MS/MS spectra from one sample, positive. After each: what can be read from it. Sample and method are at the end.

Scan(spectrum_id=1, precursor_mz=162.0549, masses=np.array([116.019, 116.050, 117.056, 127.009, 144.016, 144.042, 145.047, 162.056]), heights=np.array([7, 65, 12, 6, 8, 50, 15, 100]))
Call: Tentative composition C9H8NO2+. Possibly formed in the source. Observed at 2.5 min.

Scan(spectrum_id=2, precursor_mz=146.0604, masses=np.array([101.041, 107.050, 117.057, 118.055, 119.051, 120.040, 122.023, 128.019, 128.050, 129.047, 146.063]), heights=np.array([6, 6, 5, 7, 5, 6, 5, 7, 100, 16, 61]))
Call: Mass differences fit H2O to 128.050. Candidate ion formulas, none certain: C9H8NO+ (44% of fragment height). The first would be C9H7NO as [M+H]+. Assuming C9H8NO+: fragment formulas: 128.050 C9H6N+, 107.050 C7H7O+. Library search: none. Observed at 2.9 min.

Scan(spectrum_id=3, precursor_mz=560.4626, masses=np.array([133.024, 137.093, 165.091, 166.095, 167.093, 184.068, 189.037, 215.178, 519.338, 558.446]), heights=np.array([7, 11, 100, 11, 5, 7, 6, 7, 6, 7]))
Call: Tentative composition C35H62NO4+. Estimated probability 0.50. Observed at 7.8 min.
Candidates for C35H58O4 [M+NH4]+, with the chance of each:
  C=C(C)CCOC(=O)Oc1c(C)c(C)c2c(c1C)CCC(C)(CCCC(C)CCCC(C)CCCC(C)C)O2 (16%)
  CCC(=O)CCC(=O)Oc1c(C)c(C)c2c(c1C)CCC(C)(CCCC(C)CCCC(C)CCCC(C)C)O2 (5%)
  something else (79%)
Fragment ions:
  m/z 165.091 C10H13O2+
  m/z 215.178 C16H23+

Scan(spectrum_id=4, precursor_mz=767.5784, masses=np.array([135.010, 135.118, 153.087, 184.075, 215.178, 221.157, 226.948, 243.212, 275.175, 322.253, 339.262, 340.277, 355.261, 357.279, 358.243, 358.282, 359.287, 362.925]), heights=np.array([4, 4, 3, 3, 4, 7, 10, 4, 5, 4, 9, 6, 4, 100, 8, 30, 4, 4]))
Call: [M+H]+ of C48H78O7; probably CC(CCC(=O)OC1CCC2(C)C(C1)CC(O)C1C2CCC2(C)C(C(C)CCC(=O)O)CCC12)C1CCC2C3CC(O)C4CC(O)CCC4(C)C3CCC12C or a near isomer. Likely class: Steroids and steroid derivatives. This scan alone may not settle the call. Estimated probability 0.71. Observed at 8.3 min.
Fragment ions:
  m/z 357.279 C24H37O2+

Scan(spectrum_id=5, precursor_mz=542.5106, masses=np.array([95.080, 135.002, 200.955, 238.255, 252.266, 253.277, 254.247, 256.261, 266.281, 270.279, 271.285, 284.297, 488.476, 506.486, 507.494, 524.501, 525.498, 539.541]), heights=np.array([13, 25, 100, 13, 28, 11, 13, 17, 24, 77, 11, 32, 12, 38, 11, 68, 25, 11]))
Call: Tentative composition C33H68NO4+. Observed at 8.7 min.

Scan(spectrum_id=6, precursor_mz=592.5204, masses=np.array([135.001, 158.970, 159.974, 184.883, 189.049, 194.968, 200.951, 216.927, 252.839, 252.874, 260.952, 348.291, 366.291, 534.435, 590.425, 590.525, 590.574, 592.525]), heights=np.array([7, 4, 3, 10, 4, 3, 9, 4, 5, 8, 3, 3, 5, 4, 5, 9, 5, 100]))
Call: Tentative composition C35H71NNaO4+. This ion alone may not settle the call. Observed at 9.1 min.

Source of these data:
Source given for the study: animalia
Mass spectrometer: maXis
Preparation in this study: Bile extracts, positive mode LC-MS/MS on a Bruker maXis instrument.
Method: positive mode LC-MS/MS, maXis
Material: bile
Title: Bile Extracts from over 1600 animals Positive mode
